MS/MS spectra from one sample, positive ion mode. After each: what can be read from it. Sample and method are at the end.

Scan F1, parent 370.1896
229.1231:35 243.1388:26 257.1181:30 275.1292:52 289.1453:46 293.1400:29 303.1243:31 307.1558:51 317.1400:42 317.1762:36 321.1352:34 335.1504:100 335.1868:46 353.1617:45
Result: Reads as calcium adduct ion (CaC17H32NO5+). Observed at 4.0 min.

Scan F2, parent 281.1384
161.0963:70 [C11H13O+] 175.1121:75 [C12H15O+] 179.1068:88 [C11H15O2+] 189.1276:53 [C13H17O+ loss of C2H4O4] 203.1068:65 [C13H15O2+ loss of C2H6O3] 217.1233:71 [C14H17O2+ loss of CH2O2 + H2O] 217.1587:100 221.1174:68 [C13H17O3+ loss of C2H4O2] 235.1332:73 [C14H19O3+ loss of CH2O2] 235.1696:59 245.1538:62 263.1284:81 [C15H19O4+ loss of H2O] 263.1646:52 281.1392:82 [C15H21O5+ precursor]
Result: The ion is C15H21O5+. Observed at 4.0 min.

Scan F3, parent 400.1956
245.1180:40 259.1333:38 [C16H19O3+] 287.1285:52 [C17H19O4+] 305.1389:54 [C17H21O5+ loss of C2H9NO3] 319.1546:57 [C18H23O5+ loss of CH7NO3] 319.1912:39 329.1755:34 333.1338:59 [C18H21O6+ loss of CH9NO2] 337.1654:40 [C18H25O6+ loss of CH5NO2] 347.1491:60 [C19H23O6+ loss of 2 H2O + NH3] 347.1866:65 351.1443:54 [C18H23O7+ loss of CH7NO] 365.1595:100 [C19H25O7+ loss of H2O + NH3] 365.1974:59
Result: C19H30NO8+; most likely C19H26O8 as [M+NH4]+. No structure assigned. Observed at 4.1 min.

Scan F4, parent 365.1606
109.0655:41 [C7H9O+] 231.1026:41 [C14H15O3+] 241.1228:48 [C16H17O2+] 245.1169:46 259.1331:49 [C16H19O3+] 287.1282:57 [C17H19O4+ loss of C2H6O3] 301.1443:44 [C18H21O4+ loss of CH2O2 + H2O] 301.1812:41 305.1389:41 [C17H21O5+ loss of C2H4O2] 319.1546:41 [C18H23O5+ loss of CH2O2] 329.1752:59 347.1489:59 [C19H23O6+ loss of H2O] 347.1865:74 365.1593:100 [C19H25O7+ precursor]
Result: C19H25O7+; most likely C19H24O7 as [M+H]+. No structure assigned. Observed at 4.1 min.

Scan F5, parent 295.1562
119.0857:48 [C9H11+] 161.0963:53 [C11H13O+] 171.1171:49 [C13H15+] 175.1120:60 [C12H15O+] 189.1274:52 [C13H17O+] 203.1070:48 [C13H15O2+ loss of C3H8O3] 217.0869:50 [C13H13O3+ loss of C3H10O2] 217.1225:79 [C14H17O2+ loss of C2H6O3] 231.1382:67 [C15H19O2+ loss of CH2O2 + H2O] 235.1328:61 [C14H19O3+ loss of C2H4O2] 249.1488:56 [C15H21O3+ loss of CH2O2] 263.1284:51 [C15H19O4+ loss of CH4O] 277.1441:86 [C16H21O4+ loss of H2O] 295.1544:100 [C16H23O5+ precursor]
Result: C16H23O5+; most likely C16H22O5 as [M+H]+. No structure assigned. Observed at 4.1 min.

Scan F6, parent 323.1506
161.0962:44 [C11H13O+] 175.1123:43 [C12H15O+] 203.1071:52 [C13H15O2+] 217.1225:45 [C14H17O2+] 231.1024:45 [C14H15O3+ loss of C3H8O3] 231.1384:38 [C15H19O2+ loss of C2H4O4] 245.1176:64 [C15H17O3+ loss of C2H6O3] 259.1337:43 [C16H19O3+ loss of CH2O2 + H2O] 263.1278:41 [C15H19O4+ loss of C2H4O2] 277.1441:51 [C16H21O4+ loss of CH2O2] 291.1238:44 [C16H19O5+ loss of CH4O] 305.1391:69 [C17H21O5+ loss of H2O] 305.1751:43 323.1486:100 [C17H23O6+ precursor]
Result: C17H23O6+; most likely C17H22O6 as [M+H]+. No structure assigned. Observed at 4.2 min.

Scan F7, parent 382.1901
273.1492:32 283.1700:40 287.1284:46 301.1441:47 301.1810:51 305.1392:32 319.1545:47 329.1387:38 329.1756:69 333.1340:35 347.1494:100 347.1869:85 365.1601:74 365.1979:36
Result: Reads as calcium adduct ion (CaC18H32NO5+). Observed at 4.2 min.

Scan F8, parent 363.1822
161.0965:25 [C11H13O+] 225.1278:24 [C16H17O+] 243.1382:32 [C16H19O2+] 257.1545:28 [C17H21O2+] 271.1337:25 [C17H19O3+ loss of C3H8O3] 285.1136:26 [C17H17O4+ loss of C3H10O2] 285.1497:32 [C18H21O3+ loss of C2H6O3] 299.1652:39 [C19H23O3+ loss of CH2O2 + H2O] 303.1240:25 [C17H19O5+ loss of C3H8O] 317.1755:40 [C19H25O4+ loss of CH2O2] 327.1594:39 [C20H23O4+ loss of 2 H2O] 345.1337:30 345.1704:73 [C20H25O5+ loss of H2O] 363.1806:100 [C20H27O6+ precursor]
Result: Tentative composition C20H27O6+. Observed at 4.3 min.

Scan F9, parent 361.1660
135.0806:17 [C9H11O+] 227.1073:16 [C15H15O2+] 241.1229:16 [C16H17O2+] 255.1381:23 [C17H19O2+] 269.1553:16 [C18H21O2+ loss of C2H4O4] 283.1345:22 [C18H19O3+ loss of C2H6O3] 297.1501:18 [C19H21O3+ loss of CH2O2 + H2O] 297.1862:17 301.1449:24 [C18H21O4+ loss of C2H4O2] 315.1603:24 [C19H23O4+ loss of CH2O2] 325.1448:18 [C20H21O4+ loss of 2 H2O] 343.1556:41 [C20H23O5+ loss of H2O] 343.1918:22 361.1654:100 [C20H25O6+ precursor]
Result: C20H25O6+; most likely C20H24O6 as [M+H]+. No structure assigned. Observed at 4.3 min.

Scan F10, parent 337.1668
157.1015:42 [C12H13+] 189.0550:38 [C11H9O3+] 199.1124:43 [C14H15O+] 207.0652:44 [C11H11O4+] 217.1230:42 [C14H17O2+] 231.1015:39 [C14H15O3+] 231.1382:41 [C15H19O2+] 245.1172:56 [C15H17O3+ loss of C3H8O3] 259.1329:55 [C16H19O3+ loss of C2H6O3] 273.1488:42 [C17H21O3+ loss of CH2O2 + H2O] 277.1441:46 [C16H21O4+ loss of C2H4O2] 291.1594:45 [C17H23O4+ loss of CH2O2] 319.1546:69 [C18H23O5+ loss of H2O] 337.1643:100 [C18H25O6+ precursor]
Result: C18H25O6+; most likely C18H24O6 as [M+H]+. No structure assigned. Observed at 4.3 min.

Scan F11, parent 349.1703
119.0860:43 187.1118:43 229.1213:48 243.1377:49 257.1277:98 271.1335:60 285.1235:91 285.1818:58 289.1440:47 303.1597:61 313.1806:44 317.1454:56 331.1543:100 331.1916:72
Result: Reads as calcium adduct ion (CaC15H32NO3Cl+). Observed at 4.3 min.

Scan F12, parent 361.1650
119.0855:17 [C9H11+] 135.0808:16 [C9H11O+] 241.1224:17 [C16H17O2+] 255.1386:23 [C17H19O2+] 283.1335:21 [C18H19O3+ loss of C2H6O3] 297.1490:25 [C19H21O3+ loss of CH2O2 + H2O] 301.1441:24 [C18H21O4+ loss of C2H4O2] 315.1597:28 [C19H23O4+ loss of CH2O2] 325.1071:19 325.1445:17 [C20H21O4+ loss of 2 H2O] 343.1181:17 343.1547:39 [C20H23O5+ loss of H2O] 343.1916:26 361.1643:100 [C20H25O6+ precursor]
Result: C20H25O6+; most likely C20H24O6 as [M+H]+. No structure assigned. Observed at 4.4 min.

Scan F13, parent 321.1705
187.1117:26 [C13H15O+] 201.1273:26 [C14H17O+] 215.1075:26 [C14H15O2+] 229.1229:25 [C15H17O2+ loss of C3H8O3] 243.1021:27 [C15H15O3+ loss of C3H10O2] 243.1381:29 [C16H19O2+ loss of C2H6O3] 257.1537:36 [C17H21O2+ loss of CH2O2 + H2O] 261.1122:30 [C15H17O4+ loss of C3H8O] 261.1480:33 275.1646:32 [C17H23O3+ loss of CH2O2] 285.1494:27 [C18H21O3+ loss of 2 H2O] 303.1227:37 303.1597:57 [C18H23O4+ loss of H2O] 321.1694:100 [C18H25O5+ precursor]
Result: C18H25O5+; most likely C18H24O5 as [M+H]+. No structure assigned. Observed at 4.4 min.

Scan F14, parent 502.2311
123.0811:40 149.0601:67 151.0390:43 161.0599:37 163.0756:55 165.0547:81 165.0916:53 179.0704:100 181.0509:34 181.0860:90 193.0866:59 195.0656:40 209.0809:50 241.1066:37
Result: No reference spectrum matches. No confident formula. Small ions: 123.0811 C8H11O+. Observed at 4.4 min.

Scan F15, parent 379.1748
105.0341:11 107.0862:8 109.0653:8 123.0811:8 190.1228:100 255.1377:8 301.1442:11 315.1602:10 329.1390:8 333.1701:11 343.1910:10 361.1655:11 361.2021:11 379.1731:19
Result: C20H27O7+; most likely C20H26O7 as [M+H]+. No structure assigned. Much of the strong signal is not assigned to this ion. Observed at 4.4 min.

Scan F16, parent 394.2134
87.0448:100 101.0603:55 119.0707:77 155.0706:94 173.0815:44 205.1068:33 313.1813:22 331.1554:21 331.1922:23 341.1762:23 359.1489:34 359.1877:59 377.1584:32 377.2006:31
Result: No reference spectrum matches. No confident formula. Small ions: 119.0707 C5H11O3+, 101.0603 C5H9O2+, 87.0448 C4H7O2+. Observed at 4.5 min.

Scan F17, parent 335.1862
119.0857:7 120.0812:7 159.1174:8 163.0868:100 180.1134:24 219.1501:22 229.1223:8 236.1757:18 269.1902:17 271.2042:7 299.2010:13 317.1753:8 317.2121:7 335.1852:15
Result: The ion is C19H27O5+. This scan alone may not settle the call. Much of the strong signal is not assigned to this ion. Observed at 4.5 min.

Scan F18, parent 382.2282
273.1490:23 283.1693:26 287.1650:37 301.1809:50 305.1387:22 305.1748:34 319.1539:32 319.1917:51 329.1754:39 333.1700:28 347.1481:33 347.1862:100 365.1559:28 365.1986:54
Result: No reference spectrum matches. No confident formula. Observed at 4.6 min.

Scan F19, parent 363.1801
107.0860:31 [C8H11+] 133.1014:27 [C10H13+] 135.0807:29 [C9H11O+] 229.1234:30 [C15H17O2+] 243.1384:32 [C16H19O2+] 271.1687:30 285.1496:32 [C18H21O3+ loss of C2H6O3] 299.1651:29 [C19H23O3+ loss of CH2O2 + H2O] 303.1594:28 [C18H23O4+ loss of C2H4O2] 313.1808:42 331.1548:27 [C19H23O5+ loss of CH4O] 345.1704:65 [C20H25O5+ loss of H2O] 345.2076:34 363.1798:100 [C20H27O6+ precursor]
Result: C20H27O6+; most likely C20H26O6 as [M+H]+. No structure assigned. Observed at 4.6 min.
Candidates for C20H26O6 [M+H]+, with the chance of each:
COC1=C(C)C2CC(=O)OC3CC4CCC(O)C(=O)C4(C)C(C1=O)C32C: 15%
none of these: 85%

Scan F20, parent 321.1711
119.0859:20 [C9H11+] 145.1010:19 [C11H13+] 215.1429:22 [C15H19O+] 219.1020:21 [C13H15O3+] 229.1239:22 [C15H17O2+ loss of C3H8O3] 243.1387:22 [C16H19O2+ loss of C2H6O3] 247.1696:21 [C16H23O2+ loss of C2H2O3] 257.1541:23 [C17H21O2+ loss of CH2O2 + H2O] 261.1483:24 [C16H21O3+ loss of C2H4O2] 275.1647:69 [C17H23O3+ loss of CH2O2] 289.1447:28 [C17H21O4+ loss of CH4O] 303.1600:31 [C18H23O4+ loss of H2O] 303.1959:19 321.1697:100 [C18H25O5+ precursor]
Result: C18H25O5+; most likely C18H24O5 as [M+H]+. No structure assigned. Observed at 4.7 min.

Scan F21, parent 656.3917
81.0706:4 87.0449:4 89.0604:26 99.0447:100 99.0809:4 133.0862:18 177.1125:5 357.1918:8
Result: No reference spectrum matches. Ranked ion formulas (unconfirmed): C34H59NO9P+ (score 0.40, explains 98%). Small ions: 99.0447 C5H7O2+, 89.0604 C4H9O2+. Observed at 4.7 min.

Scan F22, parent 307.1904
107.0862:48 [C8H11+] 119.0859:32 [C9H11+] 130.1591:39 159.1171:41 [C12H15+] 173.1327:30 [C13H17+] 177.1277:94 [C12H17O+] 178.1310:100 205.1224:55 [C13H17O2+] 229.1227:38 [C15H17O2+ loss of C3H10O2] 247.1326:30 [C15H19O3+ loss of C3H8O] 271.1701:36 [C18H23O2+ loss of 2 H2O] 275.1285:36 289.1805:36 [C18H25O3+ loss of H2O] 307.1903:67 [C18H27O4+ precursor]
Result: The ion is C18H27O4+. Observed at 4.7 min.

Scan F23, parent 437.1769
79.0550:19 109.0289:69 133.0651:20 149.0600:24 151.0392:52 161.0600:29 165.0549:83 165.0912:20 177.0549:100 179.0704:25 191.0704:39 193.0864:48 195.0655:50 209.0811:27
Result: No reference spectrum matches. No confident formula. Small ions: 109.0289 C6H5O2+, 79.0550 C6H7+. Observed at 4.8 min.

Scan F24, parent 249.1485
119.0860:17 [C9H11+] 133.1015:20 [C10H13+] 147.1168:14 [C11H15+] 161.0964:14 [C11H13O+ loss of C4H8O2] 161.1331:14 [C12H17+ loss of C3H4O3] 175.1122:14 [C12H15O+ loss of C3H6O2] 185.1329:13 [C14H17+ loss of CH2O2 + H2O] 189.0915:20 [C12H13O2+ loss of C3H8O] 189.1280:19 [C13H17O+ loss of C2H4O2] 189.1640:27 203.1434:30 [C14H19O+ loss of CH2O2] 231.1020:100 231.1374:34 249.1498:51 [C15H21O3+ precursor]
Result: C15H21O3+; most likely C15H20O3 as [M+H]+. No structure assigned. Observed at 4.8 min.

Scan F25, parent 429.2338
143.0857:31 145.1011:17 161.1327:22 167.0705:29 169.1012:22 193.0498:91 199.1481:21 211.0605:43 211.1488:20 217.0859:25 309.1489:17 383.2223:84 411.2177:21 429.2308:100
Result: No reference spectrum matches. No confident formula. Small ions: 169.1012 C13H13+, 161.1327 C12H17+, 145.1011 C11H13+, 143.0857 C11H11+. Observed at 4.8 min.

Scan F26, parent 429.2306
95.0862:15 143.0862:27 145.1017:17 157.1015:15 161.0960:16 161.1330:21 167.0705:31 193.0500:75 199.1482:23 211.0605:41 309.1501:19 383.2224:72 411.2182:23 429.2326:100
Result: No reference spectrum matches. No confident formula. Small ions: 161.1330 C12H17+, 157.1015 C12H13+, 145.1017 C11H13+, 143.0862 C11H11+, 95.0862 C7H11+. Observed at 4.8 min.

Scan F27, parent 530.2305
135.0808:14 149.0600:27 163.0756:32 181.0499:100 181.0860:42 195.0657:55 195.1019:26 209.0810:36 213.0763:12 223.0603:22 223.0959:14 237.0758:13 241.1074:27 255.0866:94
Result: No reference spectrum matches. No confident formula. Observed at 4.9 min.

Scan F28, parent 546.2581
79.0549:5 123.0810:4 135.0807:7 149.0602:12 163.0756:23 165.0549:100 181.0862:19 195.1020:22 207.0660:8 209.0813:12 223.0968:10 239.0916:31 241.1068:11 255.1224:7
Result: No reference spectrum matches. Ranked ion formulas (unconfirmed): C22H44NO12S+ (score 0.08, explains 100%). Observed at 4.9 min.

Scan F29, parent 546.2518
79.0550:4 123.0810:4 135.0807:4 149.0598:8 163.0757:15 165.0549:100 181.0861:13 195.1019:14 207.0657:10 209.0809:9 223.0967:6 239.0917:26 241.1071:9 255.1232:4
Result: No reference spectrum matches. Ranked ion formulas (unconfirmed): C29H40NO7S+ (score 0.21, explains 100%). Observed at 4.9 min.

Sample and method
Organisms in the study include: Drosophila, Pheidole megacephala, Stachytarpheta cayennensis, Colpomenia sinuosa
MS platform: Q Exactive
Preparation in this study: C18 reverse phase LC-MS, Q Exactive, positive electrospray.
Extract: methanol (100%)
Material: seawater dissolved organic matter
Latitude and longitude as deposited: 21.59 N, 157.96 W
Method: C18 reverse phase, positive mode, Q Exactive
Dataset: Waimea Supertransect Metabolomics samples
